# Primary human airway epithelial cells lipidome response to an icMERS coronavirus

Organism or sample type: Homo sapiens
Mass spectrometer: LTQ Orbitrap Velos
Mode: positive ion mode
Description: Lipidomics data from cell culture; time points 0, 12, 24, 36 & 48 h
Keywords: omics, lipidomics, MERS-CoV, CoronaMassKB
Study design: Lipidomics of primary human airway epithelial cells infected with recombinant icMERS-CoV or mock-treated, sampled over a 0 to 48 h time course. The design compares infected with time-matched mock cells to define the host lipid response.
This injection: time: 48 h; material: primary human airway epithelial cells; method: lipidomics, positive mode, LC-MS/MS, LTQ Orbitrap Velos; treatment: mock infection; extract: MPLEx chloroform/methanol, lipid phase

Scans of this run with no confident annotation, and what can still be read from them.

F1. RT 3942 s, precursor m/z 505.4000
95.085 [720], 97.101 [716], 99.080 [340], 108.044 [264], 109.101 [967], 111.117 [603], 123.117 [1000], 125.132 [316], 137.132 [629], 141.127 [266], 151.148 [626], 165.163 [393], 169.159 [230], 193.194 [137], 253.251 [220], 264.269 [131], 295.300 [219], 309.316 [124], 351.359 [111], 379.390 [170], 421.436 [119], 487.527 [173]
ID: Ranked ion formulas (unconfirmed): C30H53N2O4+ (93% of fragment height). If right, neutral C30H52N2O4, [M+H]+. Fragments with one fitting formula: 123.117 C9H15+, 109.101 C8H13+, 95.085 C7H11+.

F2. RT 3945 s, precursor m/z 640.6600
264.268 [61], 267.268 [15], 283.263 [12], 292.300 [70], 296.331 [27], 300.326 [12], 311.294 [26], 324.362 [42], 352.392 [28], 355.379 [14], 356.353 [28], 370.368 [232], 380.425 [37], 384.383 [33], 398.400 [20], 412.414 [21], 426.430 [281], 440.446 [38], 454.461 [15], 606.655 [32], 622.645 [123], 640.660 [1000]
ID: Main product ions: 426.430 C27H56NO2+, 370.368 C23H48NO2+, 292.300 C20H38N+. Best ion formula, uncertain: C41H86NO3+. Confidence 0.81.

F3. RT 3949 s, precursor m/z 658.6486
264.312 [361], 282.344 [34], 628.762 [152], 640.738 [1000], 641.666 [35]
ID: The ion is C44H84NO2+. A better scan would help confirm this. Some main peaks are unassigned, so the spectrum may be mixed.

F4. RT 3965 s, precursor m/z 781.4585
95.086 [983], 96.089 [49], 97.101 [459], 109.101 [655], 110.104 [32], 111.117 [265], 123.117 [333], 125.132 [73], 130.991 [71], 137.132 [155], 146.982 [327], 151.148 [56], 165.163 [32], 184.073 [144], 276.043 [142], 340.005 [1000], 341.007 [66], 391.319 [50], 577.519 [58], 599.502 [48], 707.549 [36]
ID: Fragments with one fitting formula: 109.101 C8H13+, 97.101 C7H13+, 95.086 C7H11+.

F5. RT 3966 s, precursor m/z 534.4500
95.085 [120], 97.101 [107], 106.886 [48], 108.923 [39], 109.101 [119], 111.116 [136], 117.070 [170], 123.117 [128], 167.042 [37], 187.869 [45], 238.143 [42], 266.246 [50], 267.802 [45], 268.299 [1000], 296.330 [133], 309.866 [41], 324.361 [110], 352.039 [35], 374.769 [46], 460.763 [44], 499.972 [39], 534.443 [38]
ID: Best ion formula, uncertain: C33H60NO4+. Confidence 0.60.

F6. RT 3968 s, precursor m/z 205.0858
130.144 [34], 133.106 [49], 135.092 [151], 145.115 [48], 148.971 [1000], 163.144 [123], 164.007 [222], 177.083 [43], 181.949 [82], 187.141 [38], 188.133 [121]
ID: Best ion formula, uncertain: C12H13O3+. A better scan would help confirm this. Some main peaks are unassigned, so the spectrum may be mixed.

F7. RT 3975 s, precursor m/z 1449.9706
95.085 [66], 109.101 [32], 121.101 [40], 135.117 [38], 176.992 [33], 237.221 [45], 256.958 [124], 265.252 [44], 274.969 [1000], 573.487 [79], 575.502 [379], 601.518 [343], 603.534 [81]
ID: Best ion formula, uncertain: C79H144NaO17P2+. Confidence 0.64.

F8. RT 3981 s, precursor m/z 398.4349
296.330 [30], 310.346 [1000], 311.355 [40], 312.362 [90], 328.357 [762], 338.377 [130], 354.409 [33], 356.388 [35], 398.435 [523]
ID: The ion is C26H56NO+. A better scan would help confirm this. Confidence 0.95.

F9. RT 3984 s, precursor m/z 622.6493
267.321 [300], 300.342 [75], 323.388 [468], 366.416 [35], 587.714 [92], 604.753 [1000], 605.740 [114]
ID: Best ion formula, uncertain: C41H84NO2+. A better scan would help confirm this.

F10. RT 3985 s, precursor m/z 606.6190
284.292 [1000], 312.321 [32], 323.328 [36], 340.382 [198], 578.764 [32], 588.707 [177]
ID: Best ion formula, uncertain: C40H80NO2+. A better scan would help confirm this.

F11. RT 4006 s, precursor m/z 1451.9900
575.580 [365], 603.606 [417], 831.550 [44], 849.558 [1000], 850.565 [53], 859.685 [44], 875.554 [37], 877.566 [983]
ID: Best ion formula, uncertain: C79H146NaO17P2+. A better scan would help confirm this. Some main peaks are unassigned, so the spectrum may be mixed.

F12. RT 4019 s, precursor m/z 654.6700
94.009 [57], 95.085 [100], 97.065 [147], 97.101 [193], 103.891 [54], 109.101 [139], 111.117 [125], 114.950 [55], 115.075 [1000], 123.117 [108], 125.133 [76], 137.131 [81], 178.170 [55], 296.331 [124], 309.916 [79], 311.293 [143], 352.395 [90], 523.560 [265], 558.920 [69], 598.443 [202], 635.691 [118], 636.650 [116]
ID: Fragments with one fitting formula: 109.101 C8H13+, 97.101 C7H13+, 97.065 C6H9O+.

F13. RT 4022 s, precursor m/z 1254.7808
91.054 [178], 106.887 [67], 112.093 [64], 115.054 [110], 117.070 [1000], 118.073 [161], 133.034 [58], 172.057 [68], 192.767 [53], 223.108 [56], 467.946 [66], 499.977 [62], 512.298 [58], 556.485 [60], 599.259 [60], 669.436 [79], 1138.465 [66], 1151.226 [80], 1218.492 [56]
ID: Fragments with one fitting formula: 117.070 C9H9+, 115.054 C9H7+, 91.054 C7H7+.

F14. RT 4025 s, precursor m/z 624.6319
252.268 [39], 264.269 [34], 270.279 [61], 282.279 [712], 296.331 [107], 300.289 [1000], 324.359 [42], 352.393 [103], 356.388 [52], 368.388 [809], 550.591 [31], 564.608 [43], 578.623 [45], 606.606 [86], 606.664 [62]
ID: Fragments: 368.388 C24H50NO+, 300.289 C18H38NO2+, 282.279 C18H36NO+. Probably Cer 40:0;O2, C40H81NO3, as [M+H]+. Confidence 0.88.

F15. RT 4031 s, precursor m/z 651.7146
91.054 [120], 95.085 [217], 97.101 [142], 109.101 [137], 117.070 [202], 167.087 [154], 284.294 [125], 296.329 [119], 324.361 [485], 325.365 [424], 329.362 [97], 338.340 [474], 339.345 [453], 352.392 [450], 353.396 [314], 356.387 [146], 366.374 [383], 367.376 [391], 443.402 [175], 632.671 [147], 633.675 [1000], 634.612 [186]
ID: Fragments with one fitting formula: 117.070 C9H9+, 97.101 C7H13+, 95.085 C7H11+.

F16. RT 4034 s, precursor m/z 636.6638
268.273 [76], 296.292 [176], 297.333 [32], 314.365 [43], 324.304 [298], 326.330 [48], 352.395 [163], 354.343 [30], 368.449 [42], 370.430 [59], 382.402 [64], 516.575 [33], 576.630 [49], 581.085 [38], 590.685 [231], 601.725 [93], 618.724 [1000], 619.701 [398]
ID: Best ion formula, uncertain: C42H86NO2+.

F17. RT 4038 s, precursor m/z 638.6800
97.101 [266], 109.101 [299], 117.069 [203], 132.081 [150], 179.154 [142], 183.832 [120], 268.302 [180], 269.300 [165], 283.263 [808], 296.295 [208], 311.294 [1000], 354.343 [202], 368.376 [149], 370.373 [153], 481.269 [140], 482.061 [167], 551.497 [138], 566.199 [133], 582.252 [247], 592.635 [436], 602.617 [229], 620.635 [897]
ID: Fragments with one fitting formula: 117.069 C9H9+, 109.101 C8H13+, 97.101 C7H13+.

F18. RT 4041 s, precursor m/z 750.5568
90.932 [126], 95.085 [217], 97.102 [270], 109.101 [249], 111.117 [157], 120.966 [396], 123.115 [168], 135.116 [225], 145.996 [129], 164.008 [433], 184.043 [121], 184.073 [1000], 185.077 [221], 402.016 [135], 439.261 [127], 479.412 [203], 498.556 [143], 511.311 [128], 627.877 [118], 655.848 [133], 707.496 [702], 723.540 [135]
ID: Fragments with one fitting formula: 135.116 C10H15+, 109.101 C8H13+, 97.102 C7H13+.

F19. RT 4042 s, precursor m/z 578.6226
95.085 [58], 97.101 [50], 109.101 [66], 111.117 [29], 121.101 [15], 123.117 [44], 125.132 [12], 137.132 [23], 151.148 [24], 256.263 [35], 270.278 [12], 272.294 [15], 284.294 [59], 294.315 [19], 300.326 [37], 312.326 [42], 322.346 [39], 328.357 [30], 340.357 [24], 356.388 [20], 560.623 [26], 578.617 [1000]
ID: Ranked ion formulas (unconfirmed): C39H80NO+ (95% of fragment height). Fragments with one fitting formula: 109.101 C8H13+, 97.101 C7H13+, 95.085 C7H11+.

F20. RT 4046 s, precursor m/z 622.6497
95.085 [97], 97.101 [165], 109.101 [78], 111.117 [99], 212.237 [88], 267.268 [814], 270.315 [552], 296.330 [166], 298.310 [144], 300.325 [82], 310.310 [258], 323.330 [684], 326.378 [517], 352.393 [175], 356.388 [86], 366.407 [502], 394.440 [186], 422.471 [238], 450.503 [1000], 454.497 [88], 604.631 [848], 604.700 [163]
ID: Fragments: 450.503 C31H64N+, 366.407 C25H52N+, 326.378 C22H48N+, 323.330 C22H43O+, 270.315 C18H40N+, 267.268 C18H35O+. Ion C41H84NO2+, likely [M+H]+ of C41H83NO2; structure open. Confidence 0.76.

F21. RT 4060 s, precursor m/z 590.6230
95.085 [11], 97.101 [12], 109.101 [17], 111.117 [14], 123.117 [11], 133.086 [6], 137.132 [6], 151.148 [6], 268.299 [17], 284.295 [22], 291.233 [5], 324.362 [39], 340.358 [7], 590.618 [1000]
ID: Ranked ion formulas (unconfirmed): C40H80NO+ (90% of fragment height). Assuming C40H80NO+: assigned ions: 324.362 C22H46N+, 284.295 C18H38NO+.

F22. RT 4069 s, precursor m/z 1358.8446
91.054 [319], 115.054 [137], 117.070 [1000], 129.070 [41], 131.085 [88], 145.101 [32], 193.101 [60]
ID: Fragments with one fitting formula: 117.070 C9H9+, 115.054 C9H7+, 91.054 C7H7+.
